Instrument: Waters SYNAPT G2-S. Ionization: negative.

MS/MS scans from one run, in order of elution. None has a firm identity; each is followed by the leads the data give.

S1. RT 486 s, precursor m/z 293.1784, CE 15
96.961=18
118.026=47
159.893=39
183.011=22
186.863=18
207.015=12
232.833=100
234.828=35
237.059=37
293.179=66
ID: Tentative composition C14H29O4S-. Some main peaks are unassigned, so the spectrum may be mixed.

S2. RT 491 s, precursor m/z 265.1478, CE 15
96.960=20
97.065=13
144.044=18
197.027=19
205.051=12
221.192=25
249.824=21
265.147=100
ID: The ion is C12H25O4S-. A better scan would help confirm this.

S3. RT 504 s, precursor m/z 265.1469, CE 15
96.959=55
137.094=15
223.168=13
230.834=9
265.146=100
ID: Tentative composition C12H25O4S-. A better scan would help confirm this. Estimated probability 0.88.
Candidates for C12H26O4S [M-H]-, with the chance of each: Dodecyl sulfate, CCCCCCCCCCCCOS(=O)(=O)O (0.21); dodecan-4-yl hydrogen sulfate, CCCCCCCCC(CCC)OS(=O)(=O)O (0.03); not listed (0.76)
Fragment ions: 96.959 HO4S-; 265.146 precursor

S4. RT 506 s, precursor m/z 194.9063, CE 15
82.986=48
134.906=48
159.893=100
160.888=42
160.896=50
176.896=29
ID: Reads as inorganic or metal-containing ion. Estimated probability 0.80. The spectrum may be mixed.

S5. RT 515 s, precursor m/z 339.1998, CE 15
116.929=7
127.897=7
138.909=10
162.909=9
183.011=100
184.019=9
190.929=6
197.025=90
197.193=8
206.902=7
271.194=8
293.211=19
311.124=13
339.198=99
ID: Likely formula C19H32O3S ([M-H]-, ion C19H31O3S-). Estimated probability 0.81.
Candidates for C19H32O3S [M-H]-, with the chance of each: 4-tridecylbenzenesulfonic acid, CCCCCCCCCCCCCc1ccc(S(=O)(=O)O)cc1 (0.38); not listed (0.62)
Fragment ions: 183.011 C8H7O3S-; 197.193 C13H25O-; 293.211 C18H29O3- (CH2S lost); 339.198 precursor

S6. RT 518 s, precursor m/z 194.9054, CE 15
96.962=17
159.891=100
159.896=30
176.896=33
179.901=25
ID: Reads as inorganic or metal-containing ion. Estimated probability 0.80. The spectrum may be mixed.

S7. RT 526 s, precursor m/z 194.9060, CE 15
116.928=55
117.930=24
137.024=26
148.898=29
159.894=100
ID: Reads as inorganic or metal-containing ion. Estimated probability 0.80. The spectrum may be mixed.

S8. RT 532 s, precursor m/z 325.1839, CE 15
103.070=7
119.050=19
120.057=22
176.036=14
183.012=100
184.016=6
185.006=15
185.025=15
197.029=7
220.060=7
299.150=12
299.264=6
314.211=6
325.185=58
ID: Likely formula C18H30O3S ([M-H]-, ion C18H29O3S-). A better scan would help confirm this. Estimated probability 0.84. The spectrum may be mixed.
Candidates for C18H30O3S [M-H]-, with the chance of each: Dodecylbenzenesulfonic acid, CCCCCCCCCCCCc1ccc(S(=O)(=O)O)cc1 (0.09); 4-dodecan-3-ylbenzenesulfonic acid, CCCCCCCCCC(CC)c1ccc(S(=O)(=O)O)cc1 (0.04); not listed (0.87)
Fragment ions: 119.050 C8H7O-; 183.012 C8H7O3S-; 197.029 C9H9O3S-; 325.185 precursor
